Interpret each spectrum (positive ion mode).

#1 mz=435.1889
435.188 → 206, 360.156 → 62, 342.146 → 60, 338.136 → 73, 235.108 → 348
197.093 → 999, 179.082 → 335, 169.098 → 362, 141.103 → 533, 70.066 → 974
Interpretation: Likely formula C20H26N4O7 ([M+H]+, ion C20H27N4O7+). Estimated probability 0.77. tR 3.5 min.
Annotated peaks: m/z 70.066 C4H8N+; m/z 141.103 C7H13N2O+; m/z 169.098 C8H13N2O2+; m/z 179.082 C9H11N2O2+; m/z 197.093 C9H13N2O3+; m/z 235.108 C12H15N2O3+; m/z 338.136 C15H20N3O6+; m/z 342.146 C18H20N3O4+; m/z 435.188 C20H27N4O7+ precursor

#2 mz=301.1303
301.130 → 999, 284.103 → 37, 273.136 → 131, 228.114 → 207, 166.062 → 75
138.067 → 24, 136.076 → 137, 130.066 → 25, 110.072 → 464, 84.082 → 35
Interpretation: The ion is C15H17N4O3+. Estimated probability 0.97. tR 1.4 min.
Ranked candidates: 24% YH dipeptide, NC(Cc1ccc(O)cc1)C(=O)NC(Cc1cnc[nH]1)C(=O)O as [M+H-H2O]+; 5% histidyltyrosine, NC(Cc1cnc[nH]1)C(=O)NC(Cc1ccc(O)cc1)C(=O)O as [M+H-H2O]+; 3% O=C1NC(Cc2cnc[nH]2)C(=O)NC1Cc1ccc(O)cc1 as [M+H]+ (in silico); 68% something else
Annotated peaks: m/z 84.082 C5H10N+; m/z 110.072 C5H8N3+; m/z 130.066 C9H8N+; m/z 136.076 C8H10NO+; m/z 138.067 C6H8N3O+; m/z 166.062 C7H8N3O2+; m/z 228.114 C13H14N3O+; m/z 273.136 C14H17N4O2+; m/z 301.130 C15H17N4O3+ precursor

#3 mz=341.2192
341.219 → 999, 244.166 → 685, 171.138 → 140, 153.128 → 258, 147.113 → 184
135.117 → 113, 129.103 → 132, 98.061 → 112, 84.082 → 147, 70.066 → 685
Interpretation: [M+H]+ of C16H28N4O4; probably prolylprolyllysine, NCCCCC(NC(=O)C1CCCN1C(=O)C1CCCN1)C(=O)O or a near isomer. Estimated probability 0.90. tR 2.5 min.
Ranked candidates for C16H28N4O4 [M+H]+: 48% prolylprolyllysine, NCCCCC(NC(=O)C1CCCN1C(=O)C1CCCN1)C(=O)O; 52% something else
Annotated peaks: m/z 70.066 C4H8N+; m/z 84.082 C5H10N+; m/z 98.061 C5H8NO+; m/z 129.103 C6H13N2O+; m/z 135.117 C10H15+; m/z 147.113 C6H15N2O2+; m/z 153.128 C10H17O+; m/z 171.138 C10H19O2+; m/z 244.166 C11H22N3O3+; m/z 341.219 C16H29N4O4+ precursor

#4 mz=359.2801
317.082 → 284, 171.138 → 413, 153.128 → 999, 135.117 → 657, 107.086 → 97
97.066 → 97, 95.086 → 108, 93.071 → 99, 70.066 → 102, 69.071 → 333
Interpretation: Fragments with one fitting formula: 171.138 C10H19O2+, 153.128 C10H17O+, 135.117 C10H15+, 107.086 C8H11+, 97.066 C6H9O+, 95.086 C7H11+, 93.071 C7H9+. No confident formula. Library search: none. tR 2.3 min.

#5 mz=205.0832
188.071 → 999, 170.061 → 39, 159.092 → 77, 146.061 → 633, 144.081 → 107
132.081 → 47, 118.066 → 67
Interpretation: Fragments with one fitting formula: 159.092 C10H11N2+. No confident formula. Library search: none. tR 3.8 min.

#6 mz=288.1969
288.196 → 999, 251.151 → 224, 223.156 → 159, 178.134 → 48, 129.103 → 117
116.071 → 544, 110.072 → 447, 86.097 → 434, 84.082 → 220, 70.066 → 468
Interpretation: Ion formula probably C18H26NO2+. Estimated probability 0.79. tR 1.0 min.
Annotated peaks: m/z 70.066 C4H8N+; m/z 84.082 C5H10N+; m/z 86.097 C5H12N+; m/z 116.071 C5H10NO2+; m/z 288.196 C18H26NO2+ precursor

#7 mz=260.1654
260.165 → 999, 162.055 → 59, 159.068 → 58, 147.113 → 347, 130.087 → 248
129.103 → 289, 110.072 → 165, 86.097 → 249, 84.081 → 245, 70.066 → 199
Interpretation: Likely formula C16H21NO2 ([M+H]+, ion C16H22NO2+). Estimated probability 0.75. tR 1.0 min.
Annotated peaks: m/z 70.066 C4H8N+; m/z 84.081 C5H10N+; m/z 86.097 C5H12N+; m/z 130.087 C6H12NO2+; m/z 159.068 C10H9NO+•; m/z 162.055 C9H8NO2+; m/z 260.165 C16H22NO2+ precursor

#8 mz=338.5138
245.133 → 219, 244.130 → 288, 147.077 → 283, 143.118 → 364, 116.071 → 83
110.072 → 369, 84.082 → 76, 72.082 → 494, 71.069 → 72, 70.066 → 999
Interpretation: Fragments with one fitting formula: 116.071 C5H10NO2+, 110.072 C5H8N3+, 84.082 C5H10N+. No confident formula. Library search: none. tR 0.9 min.

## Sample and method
Species: Pseudomonas frederiksbergensis
MS platform: Q Exactive
Study design: Soil bacterial isolates from a citizen-science antibiotic discovery project were grown and extracted for LC-MS/MS. The dataset was used to mine non-ribosomal peptides by matching spectra to genomes. Runs are one per strain plus blanks or controls, with no treatment groups.
Preparation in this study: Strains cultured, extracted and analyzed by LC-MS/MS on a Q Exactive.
Strain: OS210
Data set: Tiny Earth JGI strains Batch 1
